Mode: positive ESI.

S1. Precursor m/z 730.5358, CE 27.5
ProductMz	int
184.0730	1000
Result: Likely formula C40H76NO8P ([M+H]+, ion C40H77NO8P+). Class: Glycerophospholipids. tR 936 s.

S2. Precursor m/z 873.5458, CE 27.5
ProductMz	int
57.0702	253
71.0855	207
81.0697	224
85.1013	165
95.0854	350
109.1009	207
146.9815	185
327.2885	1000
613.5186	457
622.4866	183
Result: Fragments with one fitting formula: 109.1009 C8H13+, 95.0854 C7H11+, 85.1013 C6H13+, 81.0697 C6H9+, 71.0855 C5H11+, 57.0702 C4H9+. tR 939 s.

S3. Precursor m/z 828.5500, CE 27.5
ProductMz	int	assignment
86.0963	417	C5H12N+
146.9814	790	C2H5NaO4P+
184.0729	354
623.5036	86	C41H67O4+
645.4835	1000
646.4839	66
769.4759	123	C43H71NaO8P+ (loss of C3H9N)
Result: Likely formula C46H80NO8P ([M+Na]+, ion C46H80NNaO8P+). Class: Glycerophospholipids. tR 942 s.

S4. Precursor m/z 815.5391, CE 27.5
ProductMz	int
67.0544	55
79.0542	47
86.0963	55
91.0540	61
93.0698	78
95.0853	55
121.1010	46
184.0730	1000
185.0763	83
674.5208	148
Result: Composition C47H77NO8P+; not identified further. Class: Glycerophospholipids. The selected precursor is its M+1 isotope peak. tR 942 s.

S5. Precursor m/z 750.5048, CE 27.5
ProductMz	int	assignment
57.0702	306	C4H9+
71.0855	290	C5H11+
81.0697	294	C6H9+
95.0854	421	C7H11+
184.0732	389
313.2732	381	C19H37O3+
314.2772	396
339.2889	313	C21H39O3+
340.2912	290
609.4855	1000
Result: Composition C42H73NO8P+; not identified further. Class: Glycerophospholipids. tR 946 s.

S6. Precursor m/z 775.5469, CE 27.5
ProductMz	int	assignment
69.0699	46	C5H9+
81.0698	44	C6H9+
83.0854	60	C6H11+
95.0854	63	C7H11+
97.1011	55	C7H13+
109.1009	43	C8H13+
121.1009	50	C9H13+
135.1166	49	C10H15+
339.2885	1000	C21H39O3+
Result: Likely formula C42H79O10P ([M+H]+, ion C42H80O10P+). tR 948 s.

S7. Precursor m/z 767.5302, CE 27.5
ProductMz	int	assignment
67.0542	107	C5H7+
81.0698	157	C6H9+
95.0853	171	C7H11+
184.0730	1000
313.2731	90	C19H37O3+
338.2760	141
339.2822	183
340.2890	107
625.5057	80	C36H70N2O4P+
626.5131	198	C40H68NO4+
Result: Ion formula probably C42H76N2O8P+. This ion alone may not settle the call. tR 950 s.

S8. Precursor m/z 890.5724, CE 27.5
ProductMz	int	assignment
57.0702	150	C4H9+
71.0854	159	C5H11+
81.0697	184	C6H9+
95.0854	226	C7H11+
119.0853	142	C9H11+
184.0727	302
203.1793	143	C15H23+
264.2679	513	C18H34N+
327.2887	1000	C20H39O3+
613.5176	880	C40H69O4+
Result: Composition C46H85NO13P+; not identified further. Class: Glycerophospholipids. This scan alone may not settle the call. tR 950 s.

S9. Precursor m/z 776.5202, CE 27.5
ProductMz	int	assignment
69.0699	100	C5H9+
81.0698	130	C6H9+
83.0854	109	C6H11+
95.0854	143	C7H11+
97.1010	102	C7H13+
184.0730	848
207.9978	127
339.2885	1000	C21H39O3+
340.2920	738
635.5016	175	C42H67O4+
Result: Ion formula probably C44H75NO8P+. Class: Glycerophospholipids. The spectrum may be mixed. tR 951 s.

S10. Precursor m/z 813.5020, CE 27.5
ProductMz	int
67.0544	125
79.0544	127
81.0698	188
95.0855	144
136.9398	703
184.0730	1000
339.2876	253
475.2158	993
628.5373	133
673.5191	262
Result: Fragments with one fitting formula: 95.0855 C7H11+, 81.0698 C6H9+, 79.0544 C6H7+, 67.0544 C5H7+. tR 951 s.

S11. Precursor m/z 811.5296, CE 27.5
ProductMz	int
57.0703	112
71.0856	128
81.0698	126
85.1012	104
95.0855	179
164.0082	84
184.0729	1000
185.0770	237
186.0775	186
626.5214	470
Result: Composition C44H77NO10P+; not identified further. Class: Glycerophospholipids. The selected precursor is its M+1 isotope peak. tR 952 s.

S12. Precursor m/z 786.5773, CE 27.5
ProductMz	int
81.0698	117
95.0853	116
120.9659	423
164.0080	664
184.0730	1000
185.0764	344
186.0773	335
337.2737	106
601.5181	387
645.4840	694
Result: Fragments with one fitting formula: 95.0853 C7H11+, 81.0698 C6H9+. The spectrum may be mixed. tR 956 s.

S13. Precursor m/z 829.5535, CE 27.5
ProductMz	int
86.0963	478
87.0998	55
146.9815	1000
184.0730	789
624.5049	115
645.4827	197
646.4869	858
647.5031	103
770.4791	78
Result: Tentatively the lipid PC 38:6 (C46H80NO8P, [M+Na]+). The selected precursor is its M+1 isotope peak. tR 956 s.

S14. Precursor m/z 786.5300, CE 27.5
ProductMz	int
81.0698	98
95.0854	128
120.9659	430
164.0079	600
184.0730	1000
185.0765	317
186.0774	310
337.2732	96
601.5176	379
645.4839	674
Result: Fragments with one fitting formula: 95.0854 C7H11+, 81.0698 C6H9+. The spectrum may be mixed. tR 956 s.

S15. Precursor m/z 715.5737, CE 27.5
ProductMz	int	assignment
67.0544	96	C5H7+
81.0699	167	C6H9+
83.0854	80	C6H11+
95.0853	153	C7H11+
109.1009	70	C8H13+
121.1010	102	C9H13+
123.1167	82	C9H15+
184.0730	1000
573.4863	79
574.4902	953
Result: Likely formula C40H79N2O6P ([M+H]+, ion C40H80N2O6P+). The spectrum may be mixed. tR 958 s.

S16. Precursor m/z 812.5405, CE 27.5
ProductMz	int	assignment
81.0697	64	C6H9+
95.0854	87	C7H11+
120.9658	142
121.1012	72	C9H13+
164.0080	194
184.0730	1000
185.0765	413
186.0775	350
627.5325	282	C41H71O4+
671.4989	156	C38H72O7P+
Result: Likely the lipid PS 38:4 (C44H78NO10P, [M+H]+). tR 958 s.

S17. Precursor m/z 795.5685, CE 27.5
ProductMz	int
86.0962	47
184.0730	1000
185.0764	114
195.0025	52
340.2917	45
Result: Ion formula probably C45H81NO8P+. tR 959 s.

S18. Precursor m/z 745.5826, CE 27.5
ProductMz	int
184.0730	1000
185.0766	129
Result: Likely formula C41H81N2O7P ([M+H]+, ion C41H82N2O7P+). The spectrum may be mixed. tR 960 s.

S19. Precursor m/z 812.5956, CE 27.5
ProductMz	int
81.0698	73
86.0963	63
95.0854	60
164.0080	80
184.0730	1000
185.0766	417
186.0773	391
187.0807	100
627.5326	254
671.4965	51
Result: Fragments with one fitting formula: 95.0854 C7H11+, 86.0963 C5H12N+, 81.0698 C6H9+. The spectrum may be mixed. tR 961 s.

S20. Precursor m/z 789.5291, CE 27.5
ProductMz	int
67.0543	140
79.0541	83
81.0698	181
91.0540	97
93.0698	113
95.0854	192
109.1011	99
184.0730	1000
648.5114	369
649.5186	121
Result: Neutral losses: C2H8NO4P to 648.5114. Fragments with one fitting formula: 109.1011 C8H13+, 95.0854 C7H11+, 93.0698 C7H9+, 91.0540 C7H7+, 81.0698 C6H9+, 79.0541 C6H7+, 67.0543 C5H7+. tR 961 s.

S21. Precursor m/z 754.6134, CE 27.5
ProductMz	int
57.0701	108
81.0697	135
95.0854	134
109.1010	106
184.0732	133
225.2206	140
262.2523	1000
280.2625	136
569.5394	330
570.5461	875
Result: Fragments with one fitting formula: 109.1010 C8H13+, 95.0854 C7H11+, 81.0697 C6H9+, 57.0701 C4H9+. tR 962 s.

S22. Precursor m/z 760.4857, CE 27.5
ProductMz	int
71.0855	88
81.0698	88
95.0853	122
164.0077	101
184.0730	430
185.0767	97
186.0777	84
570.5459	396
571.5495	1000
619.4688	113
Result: Composition C41H72NNaO8P+; not identified further. This ion alone may not settle the call. tR 962 s.

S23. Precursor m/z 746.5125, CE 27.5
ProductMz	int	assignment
184.0730	1000
185.0765	229
186.0773	67
385.2726	54	C25H37O3+
Result: Ion formula probably C43H73NO7P+. Class: Glycerophospholipids. This scan alone may not settle the call. The spectrum may be mixed. tR 963 s.

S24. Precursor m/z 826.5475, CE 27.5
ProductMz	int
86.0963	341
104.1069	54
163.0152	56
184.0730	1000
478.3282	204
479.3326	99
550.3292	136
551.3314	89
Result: Fragments with one fitting formula: 104.1069 C5H14NO+, 86.0963 C5H12N+. tR 963 s.

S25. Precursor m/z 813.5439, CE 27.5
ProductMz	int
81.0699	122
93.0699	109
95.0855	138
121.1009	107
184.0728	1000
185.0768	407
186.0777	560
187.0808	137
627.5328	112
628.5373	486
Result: Fragments with one fitting formula: 121.1009 C9H13+, 95.0855 C7H11+, 93.0699 C7H9+, 81.0699 C6H9+. tR 964 s.

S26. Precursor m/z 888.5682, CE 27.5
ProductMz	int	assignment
67.0542	488	C5H7+
79.0541	421	C6H7+
81.0697	803	C6H9+
93.0698	423	C7H9+
95.0852	529	C7H11+
105.0696	415	C8H9+
119.0852	409	C9H11+
133.1007	425	C10H13+
628.5341	467
703.5635	1000
Result: Ion formula probably C48H84NNaO10P+. This ion alone may not settle the call. tR 964 s.

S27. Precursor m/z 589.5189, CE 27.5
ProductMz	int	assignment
57.0702	590	C4H9+
67.0543	689	C5H7+
71.0856	600	C5H11+
81.0698	886	C6H9+
83.0855	383	C6H11+
85.1011	438	C6H13+
95.0854	1000	C7H11+
109.1009	585	C8H13+
123.1166	336	C9H15+
589.5182	608	C38H69O4+ (precursor)
Result: Likely formula C38H70O5 ([M+H-H2O]+, ion C38H69O4+). Class: Glycerolipids. tR 965 s.

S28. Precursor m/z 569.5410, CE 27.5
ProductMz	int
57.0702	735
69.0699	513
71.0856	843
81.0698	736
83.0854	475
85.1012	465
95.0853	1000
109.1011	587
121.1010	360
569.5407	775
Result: Fragments with one fitting formula: 121.1010 C9H13+, 109.1011 C8H13+, 95.0853 C7H11+, 85.1012 C6H13+, 83.0854 C6H11+, 81.0698 C6H9+, 71.0856 C5H11+, 69.0699 C5H9+, 57.0702 C4H9+. tR 966 s.

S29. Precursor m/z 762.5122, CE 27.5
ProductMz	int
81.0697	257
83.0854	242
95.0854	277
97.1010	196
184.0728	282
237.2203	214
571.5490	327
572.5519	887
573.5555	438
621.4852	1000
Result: Fragments with one fitting formula: 97.1010 C7H13+, 95.0854 C7H11+, 83.0854 C6H11+, 81.0697 C6H9+. tR 966 s.

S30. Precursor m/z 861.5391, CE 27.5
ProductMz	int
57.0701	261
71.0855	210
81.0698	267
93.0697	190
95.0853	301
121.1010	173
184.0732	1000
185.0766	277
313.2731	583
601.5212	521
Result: Fragments with one fitting formula: 121.1010 C9H13+, 95.0853 C7H11+, 93.0697 C7H9+, 81.0698 C6H9+, 71.0855 C5H11+, 57.0701 C4H9+. tR 967 s.

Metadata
MS platform: Thermo Q Exactive Orbitrap
Study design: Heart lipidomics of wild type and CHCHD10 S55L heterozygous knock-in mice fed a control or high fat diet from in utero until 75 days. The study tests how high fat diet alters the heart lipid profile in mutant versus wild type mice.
Method: positive mode
Run type: pooled QC
Sample: material: Heart; sample source: Heart; genotype: CHCHD10 S55L Het
Title: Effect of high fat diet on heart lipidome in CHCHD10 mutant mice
